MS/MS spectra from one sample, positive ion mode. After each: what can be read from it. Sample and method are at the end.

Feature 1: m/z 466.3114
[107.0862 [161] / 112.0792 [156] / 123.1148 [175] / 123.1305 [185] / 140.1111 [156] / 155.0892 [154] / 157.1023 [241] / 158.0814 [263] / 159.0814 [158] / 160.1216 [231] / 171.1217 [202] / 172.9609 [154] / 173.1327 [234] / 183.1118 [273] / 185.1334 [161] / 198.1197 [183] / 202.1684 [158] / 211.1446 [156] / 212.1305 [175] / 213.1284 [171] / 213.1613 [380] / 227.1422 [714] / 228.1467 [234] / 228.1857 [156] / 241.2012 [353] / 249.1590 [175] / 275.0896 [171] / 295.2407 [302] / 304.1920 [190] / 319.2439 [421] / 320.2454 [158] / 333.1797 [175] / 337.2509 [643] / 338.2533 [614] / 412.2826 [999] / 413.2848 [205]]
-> Likely glycocholic acid, CC(CCC(=O)NCC(=O)O)C1CCC2C3C(O)CC4CC(O)CCC4(C)C3CC(O)C12C or a close isomer (C26H43NO6, [M+H]+). Observed at 283 s.
Peak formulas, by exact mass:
- 107.0862 C8H11+
- 123.1148 C9H15+
- 157.1023 C12H13+
- 158.0814 C7H12NO3+
- 159.0814 C11H11O+
- 173.1327 C13H17+
- 185.1334 C14H17+
- 213.1284 C15H17O+
- 213.1613 C16H21+
- 227.1422 C16H19O+
- 304.1920 C18H26NO3+
- 337.2509 C24H33O+
- 338.2533 C16H36NO6+
- 412.2826 C26H38NO3+

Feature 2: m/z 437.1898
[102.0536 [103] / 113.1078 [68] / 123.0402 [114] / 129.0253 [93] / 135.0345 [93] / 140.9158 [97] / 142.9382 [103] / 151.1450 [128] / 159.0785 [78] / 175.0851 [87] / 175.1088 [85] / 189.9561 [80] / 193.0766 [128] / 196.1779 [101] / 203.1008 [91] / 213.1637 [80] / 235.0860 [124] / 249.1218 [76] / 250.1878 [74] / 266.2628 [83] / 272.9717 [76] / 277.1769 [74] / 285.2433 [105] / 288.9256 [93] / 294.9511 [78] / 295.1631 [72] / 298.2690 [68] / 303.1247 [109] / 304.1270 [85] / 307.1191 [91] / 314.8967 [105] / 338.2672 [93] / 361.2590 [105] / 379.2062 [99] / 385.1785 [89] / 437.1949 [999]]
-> Ion formula probably C24H30NaO6+. Another ion of the same compound would help confirm this. Observed at 341 s.

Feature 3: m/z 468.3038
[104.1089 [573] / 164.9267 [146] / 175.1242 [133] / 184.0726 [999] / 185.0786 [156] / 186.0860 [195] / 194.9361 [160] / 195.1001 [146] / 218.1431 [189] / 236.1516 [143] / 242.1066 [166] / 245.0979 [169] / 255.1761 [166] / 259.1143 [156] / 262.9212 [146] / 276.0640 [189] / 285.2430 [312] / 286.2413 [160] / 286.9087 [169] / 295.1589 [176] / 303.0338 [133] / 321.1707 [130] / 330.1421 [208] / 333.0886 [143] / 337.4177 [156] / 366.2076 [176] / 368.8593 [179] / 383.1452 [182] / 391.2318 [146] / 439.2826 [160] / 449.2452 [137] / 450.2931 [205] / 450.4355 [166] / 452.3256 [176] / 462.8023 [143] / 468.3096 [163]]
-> Ion formula probably C22H47NO7P+. Observed at 343 s.

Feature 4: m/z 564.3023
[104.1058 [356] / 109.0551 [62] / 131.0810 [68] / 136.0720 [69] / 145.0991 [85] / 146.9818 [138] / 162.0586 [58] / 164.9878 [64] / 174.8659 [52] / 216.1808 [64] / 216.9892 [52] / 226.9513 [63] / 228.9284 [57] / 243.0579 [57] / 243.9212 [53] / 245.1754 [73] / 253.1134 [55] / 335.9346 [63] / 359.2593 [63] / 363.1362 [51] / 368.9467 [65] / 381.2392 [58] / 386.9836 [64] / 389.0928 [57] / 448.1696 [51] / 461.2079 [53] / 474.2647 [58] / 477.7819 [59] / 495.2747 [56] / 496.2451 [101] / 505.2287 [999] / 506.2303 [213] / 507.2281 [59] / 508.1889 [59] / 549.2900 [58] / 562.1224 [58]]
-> A weak lead: LPC 20:5, C28H48NO7P, [M+Na]+. A better scan would help confirm this. Observed at 350 s.
Peak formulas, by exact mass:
- 104.1058 C5H14NO+
- 136.0720 C6H11NNaO+
- 245.1754 C13H25O4+
- 359.2593 C23H35O3+
- 461.2079 C23H35NaO6P+
- 505.2287 C25H39NaO7P+

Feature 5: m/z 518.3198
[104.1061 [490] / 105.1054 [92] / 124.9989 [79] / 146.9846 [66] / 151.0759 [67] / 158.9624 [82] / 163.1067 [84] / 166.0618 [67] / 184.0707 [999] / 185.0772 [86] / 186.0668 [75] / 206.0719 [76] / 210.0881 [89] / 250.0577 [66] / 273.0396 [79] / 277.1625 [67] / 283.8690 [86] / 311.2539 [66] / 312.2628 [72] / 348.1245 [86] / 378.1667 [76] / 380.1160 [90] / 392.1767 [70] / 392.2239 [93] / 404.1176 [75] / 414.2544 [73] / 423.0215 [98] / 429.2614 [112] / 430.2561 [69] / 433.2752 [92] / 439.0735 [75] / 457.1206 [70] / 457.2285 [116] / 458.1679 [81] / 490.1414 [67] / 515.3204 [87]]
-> A weak lead: LPC 18:3, C26H48NO7P, [M+H]+. Observed at 350 s.
Peak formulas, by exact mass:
- 104.1061 C5H14NO+
- 124.9989 C2H6O4P+
- 146.9846 C4H4O4P+
- 151.0759 C9H11O2+
- 166.0618 C5H13NO3P+
- 184.0707 C5H15NO4P+
- 210.0881 C7H17NO4P+
- 311.2539 C19H35O3+
- 378.1667 C16H29NO7P+

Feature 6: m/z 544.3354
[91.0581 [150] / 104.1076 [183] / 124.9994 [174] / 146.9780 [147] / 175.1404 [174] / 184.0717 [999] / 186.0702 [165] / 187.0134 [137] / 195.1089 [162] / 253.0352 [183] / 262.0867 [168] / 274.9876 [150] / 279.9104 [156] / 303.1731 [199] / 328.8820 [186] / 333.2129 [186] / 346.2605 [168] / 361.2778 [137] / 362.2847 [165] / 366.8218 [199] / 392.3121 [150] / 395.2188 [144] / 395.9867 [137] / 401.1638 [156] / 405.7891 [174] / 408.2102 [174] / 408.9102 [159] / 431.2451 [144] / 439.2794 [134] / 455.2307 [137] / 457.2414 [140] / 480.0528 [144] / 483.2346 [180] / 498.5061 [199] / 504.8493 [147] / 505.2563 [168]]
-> Ion formula probably C28H51NO7P+. A better scan would help confirm this. Observed at 361 s.

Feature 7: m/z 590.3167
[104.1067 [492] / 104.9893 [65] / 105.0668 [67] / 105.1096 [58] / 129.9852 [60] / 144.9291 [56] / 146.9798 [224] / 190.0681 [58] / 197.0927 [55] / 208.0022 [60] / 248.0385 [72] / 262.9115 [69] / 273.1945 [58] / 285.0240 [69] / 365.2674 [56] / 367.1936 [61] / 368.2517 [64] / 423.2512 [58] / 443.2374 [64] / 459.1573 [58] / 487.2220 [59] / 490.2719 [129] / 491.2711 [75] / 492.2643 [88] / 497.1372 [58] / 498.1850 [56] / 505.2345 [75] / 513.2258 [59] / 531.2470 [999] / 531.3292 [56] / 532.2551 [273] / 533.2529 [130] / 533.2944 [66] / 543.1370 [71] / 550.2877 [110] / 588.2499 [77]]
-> A weak lead: LPC 22:6, C30H50NO7P, [M+Na]+. Another ion of the same compound would help confirm this. Observed at 365 s.
Peak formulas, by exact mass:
- 104.1067 C5H14NO+
- 487.2220 C25H37NaO6P+
- 505.2345 C25H39NaO7P+
- 531.2470 C27H41NaO7P+
- 533.2944 C28H47NaO6P+

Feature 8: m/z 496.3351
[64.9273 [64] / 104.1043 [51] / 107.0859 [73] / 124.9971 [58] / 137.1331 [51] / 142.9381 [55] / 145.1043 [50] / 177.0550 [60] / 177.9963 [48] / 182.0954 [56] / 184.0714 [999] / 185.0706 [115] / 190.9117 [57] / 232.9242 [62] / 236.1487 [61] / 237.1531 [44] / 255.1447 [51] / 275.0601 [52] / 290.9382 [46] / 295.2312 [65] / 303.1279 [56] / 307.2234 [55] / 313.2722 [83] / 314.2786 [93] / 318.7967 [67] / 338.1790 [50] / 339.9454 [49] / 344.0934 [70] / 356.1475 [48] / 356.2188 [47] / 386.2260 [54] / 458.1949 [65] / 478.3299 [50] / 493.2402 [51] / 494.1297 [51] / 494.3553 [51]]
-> Ion formula probably C24H51NO7P+. Observed at 368 s.
Peak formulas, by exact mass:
- 107.0859 C8H11+
- 137.1331 C10H17+
- 177.0550 C10H9O3+
- 184.0714 C5H15NO4P+
- 313.2722 C19H37O3+
- 356.2188 C15H35NO6P+
- 386.2260 C16H37NO7P+
- 478.3299 C24H49NO6P+

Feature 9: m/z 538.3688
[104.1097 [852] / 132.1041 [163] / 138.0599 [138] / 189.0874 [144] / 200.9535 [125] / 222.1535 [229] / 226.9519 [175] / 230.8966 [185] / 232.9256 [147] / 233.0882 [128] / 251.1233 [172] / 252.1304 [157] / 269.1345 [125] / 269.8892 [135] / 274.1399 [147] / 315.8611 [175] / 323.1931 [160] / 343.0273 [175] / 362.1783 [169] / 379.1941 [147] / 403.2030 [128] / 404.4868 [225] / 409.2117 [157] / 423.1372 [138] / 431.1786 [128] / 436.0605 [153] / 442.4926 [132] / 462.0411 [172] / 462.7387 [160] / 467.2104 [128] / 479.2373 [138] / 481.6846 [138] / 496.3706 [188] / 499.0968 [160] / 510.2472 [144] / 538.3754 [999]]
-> Ion formula probably C30H52NO7+. A better scan would help confirm this. Much of the strong signal is not assigned to this ion. Observed at 371 s.

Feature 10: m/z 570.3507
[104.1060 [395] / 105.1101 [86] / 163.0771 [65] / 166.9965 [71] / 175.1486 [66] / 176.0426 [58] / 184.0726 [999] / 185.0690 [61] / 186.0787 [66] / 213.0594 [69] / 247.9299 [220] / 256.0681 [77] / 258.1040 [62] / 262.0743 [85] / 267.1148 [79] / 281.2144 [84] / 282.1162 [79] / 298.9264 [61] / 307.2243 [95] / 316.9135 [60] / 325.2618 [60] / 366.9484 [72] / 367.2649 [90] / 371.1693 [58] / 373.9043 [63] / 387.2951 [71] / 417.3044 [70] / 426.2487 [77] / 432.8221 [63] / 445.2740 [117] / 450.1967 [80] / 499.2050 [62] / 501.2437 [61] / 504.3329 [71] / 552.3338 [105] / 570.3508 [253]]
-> Ion formula probably C30H53NO7P+. Observed at 380 s.
Peak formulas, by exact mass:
- 104.1060 C5H14NO+
- 175.1486 C13H19+
- 184.0726 C5H15NO4P+
- 307.2243 C19H31O3+
- 445.2740 C23H42O6P+
- 570.3508 C30H53NO7P+ (precursor)

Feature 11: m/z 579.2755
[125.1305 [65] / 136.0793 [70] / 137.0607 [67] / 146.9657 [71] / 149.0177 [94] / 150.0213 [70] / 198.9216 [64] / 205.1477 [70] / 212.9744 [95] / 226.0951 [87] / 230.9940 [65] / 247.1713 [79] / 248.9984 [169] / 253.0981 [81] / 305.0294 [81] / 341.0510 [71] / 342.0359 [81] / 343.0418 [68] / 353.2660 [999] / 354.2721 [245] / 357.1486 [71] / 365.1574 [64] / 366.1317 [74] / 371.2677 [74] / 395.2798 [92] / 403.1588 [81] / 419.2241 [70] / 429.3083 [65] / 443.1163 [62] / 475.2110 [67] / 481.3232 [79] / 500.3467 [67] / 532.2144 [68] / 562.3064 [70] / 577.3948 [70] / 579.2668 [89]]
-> A weak lead: SQMG 16:0, C25H48O11S, [M+Na]+. A better scan would help confirm this. Observed at 384 s.
Peak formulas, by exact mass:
- 125.1305 C9H17+
- 137.0607 C8H9O2+
- 357.1486 C15H26NaO8+

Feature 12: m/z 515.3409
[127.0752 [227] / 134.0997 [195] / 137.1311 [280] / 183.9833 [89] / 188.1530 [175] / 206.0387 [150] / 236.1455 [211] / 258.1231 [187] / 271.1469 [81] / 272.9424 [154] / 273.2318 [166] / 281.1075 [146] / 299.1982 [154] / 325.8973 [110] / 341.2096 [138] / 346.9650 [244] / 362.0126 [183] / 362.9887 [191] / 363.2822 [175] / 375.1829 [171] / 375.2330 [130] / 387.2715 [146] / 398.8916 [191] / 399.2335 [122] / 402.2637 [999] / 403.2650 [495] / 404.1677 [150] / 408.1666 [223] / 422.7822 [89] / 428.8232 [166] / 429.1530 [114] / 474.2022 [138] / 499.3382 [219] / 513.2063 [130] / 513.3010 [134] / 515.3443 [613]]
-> Ion formula probably C28H48N2NaO5+. A better scan would help confirm this. Observed at 413 s.
Peak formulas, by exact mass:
- 127.0752 C7H11O2+
- 515.3443 C28H48N2NaO5+ (precursor)
Structure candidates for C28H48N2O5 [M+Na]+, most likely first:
- Kanamienamide, CCC(=CC(=O)N(C)C=CCCCC1CCC(C)CC(C)C(=O)N(C)C(CC(C)C)C(=O)O1)OC, p=0.30
- other, p=0.70

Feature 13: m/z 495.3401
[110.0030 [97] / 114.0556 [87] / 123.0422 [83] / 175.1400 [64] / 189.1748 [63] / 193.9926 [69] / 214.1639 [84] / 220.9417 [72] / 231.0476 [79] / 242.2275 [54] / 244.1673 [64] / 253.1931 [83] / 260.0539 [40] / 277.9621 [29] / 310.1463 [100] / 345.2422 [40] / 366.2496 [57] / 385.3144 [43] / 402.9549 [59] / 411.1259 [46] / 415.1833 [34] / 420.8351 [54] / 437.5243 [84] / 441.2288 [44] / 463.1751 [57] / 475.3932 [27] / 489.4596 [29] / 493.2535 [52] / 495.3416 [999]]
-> Ion formula probably C30H48NaO4+. Another ion of the same compound would help confirm this. Observed at 424 s.

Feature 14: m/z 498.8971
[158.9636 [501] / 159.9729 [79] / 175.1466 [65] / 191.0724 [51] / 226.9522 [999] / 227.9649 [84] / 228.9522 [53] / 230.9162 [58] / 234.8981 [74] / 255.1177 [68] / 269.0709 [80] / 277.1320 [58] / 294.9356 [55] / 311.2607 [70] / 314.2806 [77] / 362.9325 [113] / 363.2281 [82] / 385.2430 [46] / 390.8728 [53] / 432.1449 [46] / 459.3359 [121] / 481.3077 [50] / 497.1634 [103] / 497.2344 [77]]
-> Likely inorganic or metal-containing ion. A better scan would help confirm this. Observed at 528 s.

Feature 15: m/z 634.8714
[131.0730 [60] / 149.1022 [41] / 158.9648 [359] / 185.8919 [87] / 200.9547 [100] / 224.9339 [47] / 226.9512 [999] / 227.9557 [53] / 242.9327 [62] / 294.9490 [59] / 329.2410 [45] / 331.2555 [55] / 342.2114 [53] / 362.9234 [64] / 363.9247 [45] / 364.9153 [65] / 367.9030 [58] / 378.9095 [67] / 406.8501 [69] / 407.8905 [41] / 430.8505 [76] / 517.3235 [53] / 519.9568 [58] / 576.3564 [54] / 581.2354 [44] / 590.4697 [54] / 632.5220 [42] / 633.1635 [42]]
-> Likely inorganic or metal-containing ion. A better scan would help confirm this. Observed at 544 s.

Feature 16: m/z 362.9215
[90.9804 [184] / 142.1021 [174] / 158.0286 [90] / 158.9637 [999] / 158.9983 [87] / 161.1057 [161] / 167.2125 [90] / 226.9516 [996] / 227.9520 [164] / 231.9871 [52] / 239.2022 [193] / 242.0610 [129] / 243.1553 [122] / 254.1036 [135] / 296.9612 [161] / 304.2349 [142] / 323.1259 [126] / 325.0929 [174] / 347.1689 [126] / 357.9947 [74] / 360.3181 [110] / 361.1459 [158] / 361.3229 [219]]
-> Likely inorganic or metal-containing ion. A better scan would help confirm this. Observed at 549 s.

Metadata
Species named by the depositors: Scleractinia
Acquired on: maXis
Preparation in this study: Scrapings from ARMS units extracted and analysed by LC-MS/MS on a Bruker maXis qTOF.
This injection: setting: coral reef with pH gradient, Papua New Guinea; method: maXis qTOF LC-MS; material: ARMS unit scrapings
Data set: Papua New Guinea pH gradient ARMS
Accession: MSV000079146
